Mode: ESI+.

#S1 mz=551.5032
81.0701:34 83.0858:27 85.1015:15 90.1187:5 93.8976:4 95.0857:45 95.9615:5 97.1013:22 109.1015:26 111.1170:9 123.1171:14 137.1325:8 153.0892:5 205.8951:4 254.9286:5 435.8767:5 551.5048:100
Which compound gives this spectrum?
Ion formula probably C35H67O4+. Observed at 7.0 min.
Fragment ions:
- 551.5048 C35H67O4+ precursor
- 137.1325 C10H17+
- 123.1171 C9H15+
- 111.1170 C8H15+
- 109.1015 C8H13+
- 97.1013 C7H13+
- 95.0857 C7H11+
- 85.1015 C6H13+
- 83.0858 C6H11+
- 81.0701 C6H9+

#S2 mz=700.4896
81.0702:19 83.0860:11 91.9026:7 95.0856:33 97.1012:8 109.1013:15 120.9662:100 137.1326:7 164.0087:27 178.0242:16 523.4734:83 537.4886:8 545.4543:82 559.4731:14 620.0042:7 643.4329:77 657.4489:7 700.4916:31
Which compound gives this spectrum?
Composition C36H72NNaO8P+; not identified further. Likely class: Glycerophospholipids. Observed at 6.7 min.
Fragment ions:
- 700.4916 C36H72NNaO8P+ precursor
- 657.4489 C34H67NaO8P+ (C2H5N lost)
- 643.4329 C33H65NaO8P+ (C3H7N lost)
- 545.4543 C33H62NaO4+ (C3H10NO4P lost)
- 537.4886 C34H65O4+ (C2H7NNaO4P lost)
- 523.4734 C33H63O4+ (C3H9NNaO4P lost)
- 178.0242 C3H10NNaO4P+
- 164.0087 C2H8NNaO4P+
- 137.1326 C10H17+
- 109.1013 C8H13+
- 97.1012 C7H13+
- 95.0856 C7H11+
- 83.0860 C6H11+
- 81.0702 C6H9+

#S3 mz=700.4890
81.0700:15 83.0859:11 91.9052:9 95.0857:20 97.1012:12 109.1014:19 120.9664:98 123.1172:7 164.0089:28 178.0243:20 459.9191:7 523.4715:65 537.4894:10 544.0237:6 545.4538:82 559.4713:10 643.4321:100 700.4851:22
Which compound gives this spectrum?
C36H72NNaO8P+; most likely C36H72NO8P as [M+Na]+. No structure assigned. Likely class: Glycerophospholipids. Observed at 7.0 min.
Fragment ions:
- 700.4851 C36H72NNaO8P+ precursor
- 643.4321 C33H65NaO8P+ (C3H7N lost)
- 559.4713 C34H64NaO4+ (C2H8NO4P lost)
- 545.4538 C33H62NaO4+ (C3H10NO4P lost)
- 537.4894 C34H65O4+ (C2H7NNaO4P lost)
- 178.0243 C3H10NNaO4P+
- 164.0089 C2H8NNaO4P+
- 123.1172 C9H15+
- 109.1014 C8H13+
- 97.1012 C7H13+
- 95.0857 C7H11+
- 83.0859 C6H11+
- 81.0700 C6H9+
Chance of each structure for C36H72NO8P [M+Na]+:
- 30% CCCCCCCCCCCCCCC(=O)OCC(COP(=O)(O)OCCNC)OC(=O)CCCCCCCCCCCCCC
- 4% CCCCCCCCCCCCCCC(=O)OCC(COP(=O)(O)OCCCN)OC(=O)CCCCCCCCCCCCCC
- 66% something else

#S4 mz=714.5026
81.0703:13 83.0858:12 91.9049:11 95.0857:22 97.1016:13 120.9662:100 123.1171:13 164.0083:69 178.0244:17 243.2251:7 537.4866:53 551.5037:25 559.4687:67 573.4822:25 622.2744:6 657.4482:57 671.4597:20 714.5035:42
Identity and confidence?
Composition C37H74NNaO8P+; not identified further. Likely class: Glycerophospholipids. Observed at 7.0 min.
Fragment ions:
- 714.5035 C37H74NNaO8P+ precursor
- 657.4482 C34H67NaO8P+ (C3H7N lost)
- 559.4687 C34H64NaO4+ (C3H10NO4P lost)
- 178.0244 C3H10NNaO4P+
- 164.0083 C2H8NNaO4P+
- 123.1171 C9H15+
- 97.1016 C7H13+
- 95.0857 C7H11+
- 83.0858 C6H11+
- 81.0703 C6H9+

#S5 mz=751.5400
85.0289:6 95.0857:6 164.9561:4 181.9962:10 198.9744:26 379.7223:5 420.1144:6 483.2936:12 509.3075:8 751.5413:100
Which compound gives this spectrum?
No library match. Formula: undetermined. Fragments with one fitting formula: 95.0857 C7H11+, 85.0289 C4H5O2+. Observed at 7.0 min.

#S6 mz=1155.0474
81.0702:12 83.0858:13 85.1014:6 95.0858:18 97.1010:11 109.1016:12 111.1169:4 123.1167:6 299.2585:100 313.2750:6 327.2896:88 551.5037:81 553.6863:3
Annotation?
Ion formula probably C70H140NO10+. Observed at 7.4 min.
Fragment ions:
- 327.2896 C20H39O3+
- 313.2750 C19H37O3+
- 299.2585 C18H35O3+
- 123.1167 C9H15+
- 109.1016 C8H13+
- 97.1010 C7H13+
- 95.0858 C7H11+
- 85.1014 C6H13+
- 83.0858 C6H11+
- 81.0702 C6H9+

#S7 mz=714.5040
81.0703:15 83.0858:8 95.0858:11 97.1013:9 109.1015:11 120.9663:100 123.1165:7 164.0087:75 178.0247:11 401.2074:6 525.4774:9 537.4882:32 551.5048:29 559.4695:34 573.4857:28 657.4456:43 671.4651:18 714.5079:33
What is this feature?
Composition C37H74NNaO8P+; not identified further. Observed at 7.1 min.
Fragment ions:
- 714.5079 C37H74NNaO8P+ precursor
- 671.4651 C35H69NaO8P+ (C2H5N lost)
- 657.4456 C34H67NaO8P+ (C3H7N lost)
- 573.4857 C35H66NaO4+ (C2H8NO4P lost)
- 559.4695 C34H64NaO4+ (C3H10NO4P lost)
- 551.5048 C35H67O4+ (C2H7NNaO4P lost)
- 401.2074 C18H35NaO6P+
- 178.0247 C3H10NNaO4P+
- 164.0087 C2H8NNaO4P+
- 123.1165 C9H15+
- 109.1015 C8H13+
- 97.1013 C7H13+
- 95.0858 C7H11+
- 83.0858 C6H11+
- 81.0703 C6H9+

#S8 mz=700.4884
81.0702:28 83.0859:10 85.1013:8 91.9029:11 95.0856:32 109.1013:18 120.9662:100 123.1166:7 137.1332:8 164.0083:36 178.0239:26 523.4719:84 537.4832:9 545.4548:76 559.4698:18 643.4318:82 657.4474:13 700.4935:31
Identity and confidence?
Composition C36H72NNaO8P+; not identified further. Likely class: Glycerophospholipids. Observed at 7.2 min.
Fragment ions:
- 700.4935 C36H72NNaO8P+ precursor
- 657.4474 C34H67NaO8P+ (C2H5N lost)
- 643.4318 C33H65NaO8P+ (C3H7N lost)
- 559.4698 C34H64NaO4+ (C2H8NO4P lost)
- 178.0239 C3H10NNaO4P+
- 164.0083 C2H8NNaO4P+
- 137.1332 C10H17+
- 123.1166 C9H15+
- 109.1013 C8H13+
- 95.0856 C7H11+
- 85.1013 C6H13+
- 83.0859 C6H11+
- 81.0702 C6H9+

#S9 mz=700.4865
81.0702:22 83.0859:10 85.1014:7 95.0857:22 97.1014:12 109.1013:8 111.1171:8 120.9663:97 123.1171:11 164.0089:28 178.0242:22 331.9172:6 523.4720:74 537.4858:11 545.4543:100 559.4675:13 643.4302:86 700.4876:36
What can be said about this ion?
C36H72NNaO8P+; most likely C36H72NO8P as [M+Na]+. No structure assigned. Likely class: Glycerophospholipids. Observed at 7.0 min.
Fragment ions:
- 700.4876 C36H72NNaO8P+ precursor
- 643.4302 C33H65NaO8P+ (C3H7N lost)
- 545.4543 C33H62NaO4+ (C3H10NO4P lost)
- 537.4858 C32H66NaO4+ (C4H6NO4P lost)
- 178.0242 C3H10NNaO4P+
- 164.0089 C2H8NNaO4P+
- 123.1171 C9H15+
- 111.1171 C8H15+
- 109.1013 C8H13+
- 97.1014 C7H13+
- 95.0857 C7H11+
- 85.1014 C6H13+
- 83.0859 C6H11+
- 81.0702 C6H9+
Chance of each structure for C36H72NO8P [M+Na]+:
- 30% CCCCCCCCCCCCCCC(=O)OCC(COP(=O)(O)OCCNC)OC(=O)CCCCCCCCCCCCCC
- 4% CCCCCCCCCCCCCCC(=O)OCC(COP(=O)(O)OCCCN)OC(=O)CCCCCCCCCCCCCC
- 66% something else

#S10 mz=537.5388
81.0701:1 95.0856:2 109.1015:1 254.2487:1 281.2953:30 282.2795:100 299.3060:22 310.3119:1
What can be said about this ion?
Likely N-[2-(hexadecanoylamino)ethyl]hexadecanamide, CCCCCCCCCCCCCCCC(=O)NCCNC(=O)CCCCCCCCCCCCCCC or a close isomer (C34H68N2O2, [M+H]+). Likely class: Fatty Acyls. Observed at 7.2 min.
Fragment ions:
- 299.3060 C18H39N2O+
- 282.2795 C18H36NO+
- 281.2953 C18H37N2+
Chance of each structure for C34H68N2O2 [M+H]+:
- 73% N-[2-(hexadecanoylamino)ethyl]hexadecanamide, CCCCCCCCCCCCCCCC(=O)NCCNC(=O)CCCCCCCCCCCCCCC
- 4% 2-hexyl-N-[2-(2-hexyldecanoylamino)ethyl]decanamide, CCCCCCCCC(CCCCCC)C(=O)NCCNC(=O)C(CCCCCC)CCCCCCCC
- 23% something else

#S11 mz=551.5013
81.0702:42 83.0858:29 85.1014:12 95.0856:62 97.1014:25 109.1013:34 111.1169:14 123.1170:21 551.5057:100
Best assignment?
Ion formula probably C35H67O4+. Likely class: Glycerolipids. Observed at 6.8 min.
Fragment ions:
- 551.5057 C35H67O4+ precursor
- 123.1170 C9H15+
- 111.1169 C8H15+
- 109.1013 C8H13+
- 97.1014 C7H13+
- 95.0856 C7H11+
- 85.1014 C6H13+
- 83.0858 C6H11+
- 81.0702 C6H9+

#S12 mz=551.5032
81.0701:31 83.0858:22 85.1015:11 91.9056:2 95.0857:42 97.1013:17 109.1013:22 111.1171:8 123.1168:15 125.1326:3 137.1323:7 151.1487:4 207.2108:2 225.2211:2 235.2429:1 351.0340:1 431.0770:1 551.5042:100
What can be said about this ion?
Ion formula probably C35H67O4+. Likely class: Glycerolipids. Observed at 7.3 min.
Fragment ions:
- 551.5042 C35H67O4+ precursor
- 225.2211 C15H29O+
- 151.1487 C11H19+
- 137.1323 C10H17+
- 125.1326 C9H17+
- 123.1168 C9H15+
- 111.1171 C8H15+
- 109.1013 C8H13+
- 97.1013 C7H13+
- 95.0857 C7H11+
- 85.1015 C6H13+
- 83.0858 C6H11+
- 81.0701 C6H9+

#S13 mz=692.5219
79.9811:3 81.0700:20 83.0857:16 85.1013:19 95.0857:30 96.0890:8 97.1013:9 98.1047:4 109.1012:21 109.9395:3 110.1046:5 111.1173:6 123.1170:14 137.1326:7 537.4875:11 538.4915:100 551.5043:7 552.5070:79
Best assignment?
Composition C37H75NO8P+; not identified further. Observed at 6.6 min.

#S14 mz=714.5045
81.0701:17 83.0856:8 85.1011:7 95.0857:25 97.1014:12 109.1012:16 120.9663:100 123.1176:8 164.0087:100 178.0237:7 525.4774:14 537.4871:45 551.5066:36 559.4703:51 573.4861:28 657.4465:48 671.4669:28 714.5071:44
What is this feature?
Composition C37H74NNaO8P+; not identified further. Observed at 7.2 min.
Fragment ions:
- 714.5071 C37H74NNaO8P+ precursor
- 657.4465 C34H67NaO8P+ (C3H7N lost)
- 573.4861 C35H66NaO4+ (C2H8NO4P lost)
- 178.0237 C3H10NNaO4P+
- 164.0087 C2H8NNaO4P+
- 123.1176 C9H15+
- 109.1012 C8H13+
- 97.1014 C7H13+
- 95.0857 C7H11+
- 85.1011 C6H13+
- 83.0856 C6H11+
- 81.0701 C6H9+

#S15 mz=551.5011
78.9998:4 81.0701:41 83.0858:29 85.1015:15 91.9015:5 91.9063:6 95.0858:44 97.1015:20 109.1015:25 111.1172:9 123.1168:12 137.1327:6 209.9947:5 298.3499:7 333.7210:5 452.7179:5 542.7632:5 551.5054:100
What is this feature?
Ion formula probably C35H67O4+. Observed at 7.0 min.
Fragment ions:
- 551.5054 C35H67O4+ precursor
- 137.1327 C10H17+
- 123.1168 C9H15+
- 111.1172 C8H15+
- 109.1015 C8H13+
- 97.1015 C7H13+
- 95.0858 C7H11+
- 85.1015 C6H13+
- 83.0858 C6H11+
- 81.0701 C6H9+

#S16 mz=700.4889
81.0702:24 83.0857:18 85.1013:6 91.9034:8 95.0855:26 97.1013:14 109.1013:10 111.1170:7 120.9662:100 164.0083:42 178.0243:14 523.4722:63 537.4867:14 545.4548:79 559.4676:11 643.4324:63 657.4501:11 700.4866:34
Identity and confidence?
Composition C36H72NNaO8P+; not identified further. Likely class: Glycerophospholipids. Observed at 7.0 min.
Fragment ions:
- 700.4866 C36H72NNaO8P+ precursor
- 657.4501 C34H67NaO8P+ (C2H5N lost)
- 643.4324 C33H65NaO8P+ (C3H7N lost)
- 178.0243 C3H10NNaO4P+
- 164.0083 C2H8NNaO4P+
- 111.1170 C8H15+
- 109.1013 C8H13+
- 97.1013 C7H13+
- 95.0855 C7H11+
- 85.1013 C6H13+
- 83.0857 C6H11+
- 81.0702 C6H9+

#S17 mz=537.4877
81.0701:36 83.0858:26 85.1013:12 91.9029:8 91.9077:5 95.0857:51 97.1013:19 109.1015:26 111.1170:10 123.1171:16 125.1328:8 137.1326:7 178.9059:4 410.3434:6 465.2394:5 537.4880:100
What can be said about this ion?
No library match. Formula candidates: C34H65O4+ (score 0.87, explains 78%). Under C34H65O4+: assigned ions: 137.1326 C10H17+, 125.1328 C9H17+, 123.1171 C9H15+, 111.1170 C8H15+, 109.1015 C8H13+, 97.1013 C7H13+, 95.0857 C7H11+, 85.1013 C6H13+, 83.0858 C6H11+, 81.0701 C6H9+. Observed at 6.6 min.

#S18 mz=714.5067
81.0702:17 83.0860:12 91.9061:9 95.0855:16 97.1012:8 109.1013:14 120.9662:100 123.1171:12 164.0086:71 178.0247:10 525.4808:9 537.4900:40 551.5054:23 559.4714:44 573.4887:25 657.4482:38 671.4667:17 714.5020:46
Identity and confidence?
Composition C37H74NNaO8P+; not identified further. Likely class: Glycerophospholipids. Observed at 7.2 min.
Fragment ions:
- 714.5020 C37H74NNaO8P+ precursor
- 657.4482 C34H67NaO8P+ (C3H7N lost)
- 551.5054 C35H67O4+ (C2H7NNaO4P lost)
- 537.4900 C34H65O4+ (C3H9NNaO4P lost)
- 178.0247 C3H10NNaO4P+
- 164.0086 C2H8NNaO4P+
- 123.1171 C9H15+
- 109.1013 C8H13+
- 97.1012 C7H13+
- 95.0855 C7H11+
- 83.0860 C6H11+
- 81.0702 C6H9+

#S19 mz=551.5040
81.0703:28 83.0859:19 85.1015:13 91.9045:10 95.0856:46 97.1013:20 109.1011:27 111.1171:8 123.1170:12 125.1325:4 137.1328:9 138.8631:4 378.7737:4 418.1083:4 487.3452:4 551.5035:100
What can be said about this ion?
Ion formula probably C35H67O4+. Likely class: Glycerolipids. Observed at 7.2 min.
Fragment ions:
- 551.5035 C35H67O4+ precursor
- 137.1328 C10H17+
- 125.1325 C9H17+
- 123.1170 C9H15+
- 111.1171 C8H15+
- 109.1011 C8H13+
- 97.1013 C7H13+
- 95.0856 C7H11+
- 85.1015 C6H13+
- 83.0859 C6H11+
- 81.0703 C6H9+

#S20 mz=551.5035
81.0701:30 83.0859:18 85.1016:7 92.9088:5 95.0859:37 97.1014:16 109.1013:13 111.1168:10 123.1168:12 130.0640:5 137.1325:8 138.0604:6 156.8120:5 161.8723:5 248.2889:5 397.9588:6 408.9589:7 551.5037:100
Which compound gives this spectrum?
Ion formula probably C35H67O4+. Observed at 6.8 min.
Fragment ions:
- 551.5037 C35H67O4+ precursor
- 137.1325 C10H17+
- 123.1168 C9H15+
- 111.1168 C8H15+
- 109.1013 C8H13+
- 97.1014 C7H13+
- 95.0859 C7H11+
- 85.1016 C6H13+
- 83.0859 C6H11+
- 81.0701 C6H9+

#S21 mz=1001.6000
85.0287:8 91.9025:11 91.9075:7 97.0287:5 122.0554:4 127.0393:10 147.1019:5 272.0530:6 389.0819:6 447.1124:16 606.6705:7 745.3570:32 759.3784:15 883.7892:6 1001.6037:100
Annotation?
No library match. Formula: undetermined. Fragments with one fitting formula: 147.1019 C7H15O3+, 127.0393 C6H7O3+, 97.0287 C5H5O2+, 85.0287 C4H5O2+. Observed at 6.5 min.

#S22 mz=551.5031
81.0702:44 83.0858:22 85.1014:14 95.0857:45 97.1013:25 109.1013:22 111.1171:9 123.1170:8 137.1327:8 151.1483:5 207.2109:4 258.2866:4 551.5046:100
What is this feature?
Ion formula probably C35H67O4+. Likely class: Glycerolipids. Observed at 6.9 min.
Fragment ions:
- 551.5046 C35H67O4+ precursor
- 207.2109 C15H27+
- 151.1483 C11H19+
- 137.1327 C10H17+
- 123.1170 C9H15+
- 111.1171 C8H15+
- 109.1013 C8H13+
- 97.1013 C7H13+
- 95.0857 C7H11+
- 85.1014 C6H13+
- 83.0858 C6H11+
- 81.0702 C6H9+

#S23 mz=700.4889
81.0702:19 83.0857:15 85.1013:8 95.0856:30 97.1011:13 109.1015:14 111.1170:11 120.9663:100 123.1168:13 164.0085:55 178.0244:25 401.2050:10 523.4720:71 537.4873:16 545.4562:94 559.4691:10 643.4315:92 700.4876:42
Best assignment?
Composition C36H72NNaO8P+; not identified further. Likely class: Glycerophospholipids. Observed at 7.1 min.
Fragment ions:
- 700.4876 C36H72NNaO8P+ precursor
- 643.4315 C33H65NaO8P+ (C3H7N lost)
- 559.4691 C34H64NaO4+ (C2H8NO4P lost)
- 401.2050 C18H35NaO6P+
- 178.0244 C3H10NNaO4P+
- 164.0085 C2H8NNaO4P+
- 123.1168 C9H15+
- 111.1170 C8H15+
- 109.1015 C8H13+
- 97.1011 C7H13+
- 95.0856 C7H11+
- 85.1013 C6H13+
- 83.0857 C6H11+
- 81.0702 C6H9+

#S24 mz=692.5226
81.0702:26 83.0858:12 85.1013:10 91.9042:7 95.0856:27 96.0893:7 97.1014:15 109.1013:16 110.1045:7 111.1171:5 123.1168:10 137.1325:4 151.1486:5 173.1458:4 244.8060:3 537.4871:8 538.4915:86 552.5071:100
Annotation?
Composition C37H75NO8P+; not identified further. Observed at 7.1 min.

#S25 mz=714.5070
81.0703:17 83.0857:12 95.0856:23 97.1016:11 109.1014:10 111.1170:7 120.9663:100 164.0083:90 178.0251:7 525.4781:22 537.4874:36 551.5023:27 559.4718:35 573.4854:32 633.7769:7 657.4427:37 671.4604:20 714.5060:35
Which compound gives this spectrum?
Composition C37H74NNaO8P+; not identified further. Observed at 7.3 min.
Fragment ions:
- 714.5060 C37H74NNaO8P+ precursor
- 671.4604 C35H69NaO8P+ (C2H5N lost)
- 573.4854 C35H66NaO4+ (C2H8NO4P lost)
- 178.0251 C3H10NNaO4P+
- 164.0083 C2H8NNaO4P+
- 111.1170 C8H15+
- 109.1014 C8H13+
- 97.1016 C7H13+
- 95.0856 C7H11+
- 83.0857 C6H11+
- 81.0703 C6H9+

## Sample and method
Organism: Bacillus subtilis
MS platform: Q Exactive
Study: Bacillus-Fungus interaction IV
Keywords: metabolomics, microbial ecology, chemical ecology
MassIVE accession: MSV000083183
